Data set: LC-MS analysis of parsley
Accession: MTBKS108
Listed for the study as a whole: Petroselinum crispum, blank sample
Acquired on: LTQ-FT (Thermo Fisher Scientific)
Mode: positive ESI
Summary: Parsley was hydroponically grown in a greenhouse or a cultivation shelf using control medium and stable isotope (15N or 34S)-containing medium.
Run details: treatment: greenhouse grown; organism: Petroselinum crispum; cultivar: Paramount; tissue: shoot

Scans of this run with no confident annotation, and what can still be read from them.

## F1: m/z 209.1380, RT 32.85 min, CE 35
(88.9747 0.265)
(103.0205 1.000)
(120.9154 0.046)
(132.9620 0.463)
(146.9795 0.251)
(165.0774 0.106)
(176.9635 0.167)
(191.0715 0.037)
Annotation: Ion formula probably C9H21O5+. Some main peaks are unassigned, so the spectrum may be mixed.

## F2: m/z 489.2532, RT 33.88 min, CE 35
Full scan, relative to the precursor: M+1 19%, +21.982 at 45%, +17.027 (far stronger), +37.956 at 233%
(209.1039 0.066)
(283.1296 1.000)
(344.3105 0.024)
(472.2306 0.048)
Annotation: Formula candidates: C21H37N4O9+ (score 0.32, explains 64%). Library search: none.

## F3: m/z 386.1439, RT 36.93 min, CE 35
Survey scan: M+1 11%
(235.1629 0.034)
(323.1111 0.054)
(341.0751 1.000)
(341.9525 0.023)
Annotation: Formula candidates: C17H24NO9+ (score 0.73, explains 72%). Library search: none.

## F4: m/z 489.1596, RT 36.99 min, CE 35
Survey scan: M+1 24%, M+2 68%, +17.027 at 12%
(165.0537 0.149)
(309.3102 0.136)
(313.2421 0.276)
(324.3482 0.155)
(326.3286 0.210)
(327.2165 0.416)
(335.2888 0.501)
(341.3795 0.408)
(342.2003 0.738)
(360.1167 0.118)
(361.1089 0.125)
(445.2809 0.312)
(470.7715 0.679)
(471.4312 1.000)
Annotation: Precursor loses C5H7NO3 to 360.1167, C12H20O10 to 165.0537. Formula: undetermined. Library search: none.

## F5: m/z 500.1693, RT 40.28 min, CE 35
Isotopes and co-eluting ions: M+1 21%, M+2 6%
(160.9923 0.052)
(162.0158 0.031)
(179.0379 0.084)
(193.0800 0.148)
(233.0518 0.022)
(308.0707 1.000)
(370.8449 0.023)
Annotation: Formula candidates: C21H30N3O9S+ (score 0.19, explains 76%). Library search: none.

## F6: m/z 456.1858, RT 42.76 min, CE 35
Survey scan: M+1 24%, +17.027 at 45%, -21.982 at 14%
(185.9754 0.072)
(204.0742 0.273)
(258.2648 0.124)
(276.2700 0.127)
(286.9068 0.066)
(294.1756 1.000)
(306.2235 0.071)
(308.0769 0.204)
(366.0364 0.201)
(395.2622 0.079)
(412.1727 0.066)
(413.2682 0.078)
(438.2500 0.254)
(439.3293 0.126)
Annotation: Formula candidates: C23H29F2KN3O2+ (score 0.12, explains 43%). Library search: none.

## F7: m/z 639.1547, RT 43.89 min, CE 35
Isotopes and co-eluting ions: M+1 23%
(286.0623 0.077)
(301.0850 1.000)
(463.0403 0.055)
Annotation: Formula candidates: C22H32N4O16P+ (score 0.15, explains 92%). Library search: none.

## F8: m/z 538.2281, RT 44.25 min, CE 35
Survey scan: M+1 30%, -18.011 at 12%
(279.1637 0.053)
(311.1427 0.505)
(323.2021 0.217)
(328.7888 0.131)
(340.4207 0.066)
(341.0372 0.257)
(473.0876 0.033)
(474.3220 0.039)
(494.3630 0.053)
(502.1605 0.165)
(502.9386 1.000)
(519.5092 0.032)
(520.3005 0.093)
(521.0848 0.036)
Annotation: Ion formula probably C26H36NO11+. Some main peaks are unassigned, so the spectrum may be mixed.
